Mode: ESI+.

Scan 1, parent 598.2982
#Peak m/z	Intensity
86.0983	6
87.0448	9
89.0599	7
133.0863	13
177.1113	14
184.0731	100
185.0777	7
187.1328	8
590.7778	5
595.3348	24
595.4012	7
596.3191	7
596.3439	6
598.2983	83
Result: By mass alone: 133.0863 C6H13O3+, 89.0599 C4H9O2+. No confident formula. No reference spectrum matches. tR 215 s.

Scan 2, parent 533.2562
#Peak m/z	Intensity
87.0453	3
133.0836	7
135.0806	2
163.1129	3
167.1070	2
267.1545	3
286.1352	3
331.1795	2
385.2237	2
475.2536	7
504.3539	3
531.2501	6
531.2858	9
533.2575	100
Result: By mass alone: 167.1070 C10H15O2+, 135.0806 C9H11O+. No confident formula. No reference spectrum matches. tR 221 s.

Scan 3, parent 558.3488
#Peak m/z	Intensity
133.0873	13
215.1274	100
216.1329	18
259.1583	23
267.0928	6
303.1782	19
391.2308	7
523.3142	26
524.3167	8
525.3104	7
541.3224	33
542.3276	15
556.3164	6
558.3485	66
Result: Best ion formula, uncertain: C25H52NO12+. Another ion of the same compound would help confirm this. tR 222 s.
Annotated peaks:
- 558.3485: precursor
- 541.3224: C25H49O12+ (loss of NH3)
- 215.1274: C11H19O4+

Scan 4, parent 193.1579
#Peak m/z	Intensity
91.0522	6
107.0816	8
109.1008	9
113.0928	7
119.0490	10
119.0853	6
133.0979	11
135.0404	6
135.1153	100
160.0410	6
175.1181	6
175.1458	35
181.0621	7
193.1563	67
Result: By mass alone: 119.0853 C9H11+, 109.1008 C8H13+. No confident formula. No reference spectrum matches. tR 223 s.

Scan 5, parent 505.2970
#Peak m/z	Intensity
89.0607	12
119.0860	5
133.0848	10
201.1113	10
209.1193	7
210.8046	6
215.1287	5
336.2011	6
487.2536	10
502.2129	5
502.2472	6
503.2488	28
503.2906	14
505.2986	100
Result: By mass alone: 119.0860 C9H11+. No confident formula. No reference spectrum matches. tR 223 s.

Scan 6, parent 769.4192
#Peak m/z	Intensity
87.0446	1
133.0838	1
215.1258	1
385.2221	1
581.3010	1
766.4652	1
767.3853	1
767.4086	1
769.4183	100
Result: Ion C34H66NaO17+, likely [M+Na]+ of C34H66O17; structure open. Another ion of the same compound would help confirm this. tR 224 s.
Annotated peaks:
- 769.4183: precursor
- 581.3010: C23H49O16+
- 385.2221: C20H33O7+
- 215.1258: C9H20NaO4+
- 87.0446: C4H7O2+

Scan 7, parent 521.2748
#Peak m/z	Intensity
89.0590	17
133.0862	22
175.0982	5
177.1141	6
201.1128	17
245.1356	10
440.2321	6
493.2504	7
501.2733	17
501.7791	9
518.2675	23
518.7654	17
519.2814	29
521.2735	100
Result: Best ion formula, uncertain: C29H37N4O5+. This spectrum alone may not be enough to confirm it. tR 224 s.

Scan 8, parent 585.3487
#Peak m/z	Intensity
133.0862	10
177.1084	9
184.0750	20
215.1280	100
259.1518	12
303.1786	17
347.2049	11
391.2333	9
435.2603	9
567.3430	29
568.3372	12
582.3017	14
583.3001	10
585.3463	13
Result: Best ion formula, uncertain: C27H53O13+. Another ion of the same compound would help confirm this. tR 224 s.
Annotated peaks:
- 585.3463: precursor
- 391.2333: C19H35O8+
- 347.2049: C17H31O7+
- 303.1786: C15H27O6+
- 215.1280: C11H19O4+
- 133.0862: C6H13O3+

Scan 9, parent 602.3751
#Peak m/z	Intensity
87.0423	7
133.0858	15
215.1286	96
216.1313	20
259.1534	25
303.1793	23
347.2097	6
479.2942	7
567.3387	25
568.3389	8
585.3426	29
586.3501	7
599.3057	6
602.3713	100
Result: Best ion formula, uncertain: C27H56NO13+. This scan alone may not settle the call. tR 225 s.

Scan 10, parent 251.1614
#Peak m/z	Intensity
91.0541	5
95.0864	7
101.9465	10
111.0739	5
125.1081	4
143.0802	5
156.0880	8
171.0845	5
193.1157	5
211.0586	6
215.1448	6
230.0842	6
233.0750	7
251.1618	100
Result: Best ion formula, uncertain: C13H24NaO3+. This scan alone may not settle the call. tR 225 s.

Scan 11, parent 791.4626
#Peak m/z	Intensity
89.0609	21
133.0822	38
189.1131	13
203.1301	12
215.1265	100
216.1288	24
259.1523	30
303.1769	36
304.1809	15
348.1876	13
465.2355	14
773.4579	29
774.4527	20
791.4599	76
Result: No confident formula. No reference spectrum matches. tR 225 s.

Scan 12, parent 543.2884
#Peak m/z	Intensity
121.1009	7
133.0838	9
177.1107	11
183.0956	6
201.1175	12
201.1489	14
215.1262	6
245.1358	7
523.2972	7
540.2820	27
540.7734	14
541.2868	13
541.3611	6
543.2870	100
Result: By mass alone: 121.1009 C9H13+. No confident formula. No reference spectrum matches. tR 226 s.

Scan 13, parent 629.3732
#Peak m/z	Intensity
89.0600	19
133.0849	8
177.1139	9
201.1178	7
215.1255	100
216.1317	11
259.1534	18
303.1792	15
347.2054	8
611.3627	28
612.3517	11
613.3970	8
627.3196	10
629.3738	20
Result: Composition C29H57O14+; not identified further. This scan alone may not settle the call. tR 227 s.

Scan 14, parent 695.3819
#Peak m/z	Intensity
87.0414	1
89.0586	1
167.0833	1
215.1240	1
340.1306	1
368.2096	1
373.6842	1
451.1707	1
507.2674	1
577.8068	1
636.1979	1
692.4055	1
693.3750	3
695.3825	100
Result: Best ion formula, uncertain: C31H60NaO15+. Another ion of the same compound would help confirm this. tR 229 s.

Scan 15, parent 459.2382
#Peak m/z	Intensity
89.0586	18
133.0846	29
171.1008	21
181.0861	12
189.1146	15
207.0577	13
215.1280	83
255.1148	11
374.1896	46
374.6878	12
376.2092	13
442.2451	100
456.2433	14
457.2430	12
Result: Best ion formula, uncertain: C26H35O7+. This scan alone may not settle the call. tR 229 s.

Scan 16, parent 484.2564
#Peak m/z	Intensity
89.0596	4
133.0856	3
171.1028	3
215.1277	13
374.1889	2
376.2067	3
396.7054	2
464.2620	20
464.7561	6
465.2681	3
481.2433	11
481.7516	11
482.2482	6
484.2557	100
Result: By mass alone: 133.0856 C6H13O3+, 89.0596 C4H9O2+. No confident formula. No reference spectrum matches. tR 230 s.

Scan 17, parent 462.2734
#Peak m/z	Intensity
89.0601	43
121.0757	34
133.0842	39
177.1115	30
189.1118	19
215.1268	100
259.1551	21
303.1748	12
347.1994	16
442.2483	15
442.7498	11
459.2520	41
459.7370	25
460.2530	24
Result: By mass alone: 121.0757 C7H9N2+, 89.0601 C4H9O2+. No confident formula. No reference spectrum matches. tR 231 s.

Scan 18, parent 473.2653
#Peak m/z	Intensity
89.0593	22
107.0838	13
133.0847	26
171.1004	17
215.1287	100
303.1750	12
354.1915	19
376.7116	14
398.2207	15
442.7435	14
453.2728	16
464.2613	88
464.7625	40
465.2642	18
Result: By mass alone: 89.0593 C4H9O2+. No confident formula. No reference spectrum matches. tR 231 s.

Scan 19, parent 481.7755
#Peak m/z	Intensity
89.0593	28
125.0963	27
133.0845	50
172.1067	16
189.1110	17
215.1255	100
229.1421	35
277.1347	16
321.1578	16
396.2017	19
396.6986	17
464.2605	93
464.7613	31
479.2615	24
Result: By mass alone: 125.0963 C8H13O+, 89.0593 C4H9O2+. No confident formula. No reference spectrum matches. tR 231 s.

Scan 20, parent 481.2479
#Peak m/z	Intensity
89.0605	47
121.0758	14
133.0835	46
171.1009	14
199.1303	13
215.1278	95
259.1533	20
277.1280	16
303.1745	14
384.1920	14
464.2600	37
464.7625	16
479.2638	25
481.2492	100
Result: By mass alone: 121.0758 C7H9N2+. No confident formula. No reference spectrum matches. tR 232 s.

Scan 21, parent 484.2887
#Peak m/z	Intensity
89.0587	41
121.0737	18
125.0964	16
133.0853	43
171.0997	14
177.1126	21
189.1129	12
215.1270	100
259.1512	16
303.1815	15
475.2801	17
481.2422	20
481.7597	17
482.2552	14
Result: Best ion formula, uncertain: C25H42NO8+. This scan alone may not settle the call. tR 232 s.
Annotated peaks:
- 303.1815: C18H25NO3+•
- 215.1270: C11H19O4+
- 177.1126: C8H17O4+
- 133.0853: C6H13O3+
- 125.0964: C8H13O+
- 89.0587: C4H9O2+

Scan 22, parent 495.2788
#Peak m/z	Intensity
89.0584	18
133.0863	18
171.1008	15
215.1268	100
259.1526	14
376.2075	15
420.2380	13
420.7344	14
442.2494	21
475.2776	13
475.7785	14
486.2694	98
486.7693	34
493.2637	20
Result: Best ion formula, uncertain: C23H43O11+. This scan alone may not settle the call. tR 232 s.

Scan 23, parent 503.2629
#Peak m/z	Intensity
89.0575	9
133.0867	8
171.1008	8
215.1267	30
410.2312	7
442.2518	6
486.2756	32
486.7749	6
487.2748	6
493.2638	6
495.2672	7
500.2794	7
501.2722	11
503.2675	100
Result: No confident formula. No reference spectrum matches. tR 233 s.

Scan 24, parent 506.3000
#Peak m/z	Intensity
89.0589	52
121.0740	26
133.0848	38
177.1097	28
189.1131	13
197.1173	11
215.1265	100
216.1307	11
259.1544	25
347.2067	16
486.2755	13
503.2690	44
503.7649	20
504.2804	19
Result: By mass alone: 89.0589 C4H9O2+. No confident formula. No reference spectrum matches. tR 234 s.

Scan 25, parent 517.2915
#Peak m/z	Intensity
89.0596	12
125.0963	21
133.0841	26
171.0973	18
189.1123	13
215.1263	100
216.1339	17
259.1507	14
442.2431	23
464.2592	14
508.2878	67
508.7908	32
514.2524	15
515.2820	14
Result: By mass alone: 125.0963 C8H13O+, 89.0596 C4H9O2+. No confident formula. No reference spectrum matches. tR 234 s.

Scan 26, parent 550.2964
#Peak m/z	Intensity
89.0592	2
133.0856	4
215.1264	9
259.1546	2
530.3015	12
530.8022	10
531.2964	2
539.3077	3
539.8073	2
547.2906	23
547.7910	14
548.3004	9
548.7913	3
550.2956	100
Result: By mass alone: 133.0856 C6H13O3+, 89.0592 C4H9O2+. No confident formula. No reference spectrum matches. tR 236 s.

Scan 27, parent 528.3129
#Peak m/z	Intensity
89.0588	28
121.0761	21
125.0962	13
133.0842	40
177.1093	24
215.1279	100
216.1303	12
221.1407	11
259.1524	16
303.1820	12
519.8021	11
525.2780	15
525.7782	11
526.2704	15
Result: By mass alone: 125.0962 C8H13O+, 121.0761 C7H9N2+, 89.0588 C4H9O2+. No confident formula. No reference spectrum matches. tR 236 s.

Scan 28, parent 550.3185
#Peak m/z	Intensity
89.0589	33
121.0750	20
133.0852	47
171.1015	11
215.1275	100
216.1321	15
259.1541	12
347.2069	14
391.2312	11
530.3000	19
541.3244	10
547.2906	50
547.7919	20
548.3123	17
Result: By mass alone: 171.1015 C9H15O3+, 89.0589 C4H9O2+. No confident formula. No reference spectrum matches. tR 237 s.

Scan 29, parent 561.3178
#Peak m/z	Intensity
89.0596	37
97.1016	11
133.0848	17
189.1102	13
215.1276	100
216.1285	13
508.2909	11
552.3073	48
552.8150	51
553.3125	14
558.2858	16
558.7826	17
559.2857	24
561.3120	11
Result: By mass alone: 97.1016 C7H13+, 89.0596 C4H9O2+. No confident formula. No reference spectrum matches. tR 237 s.
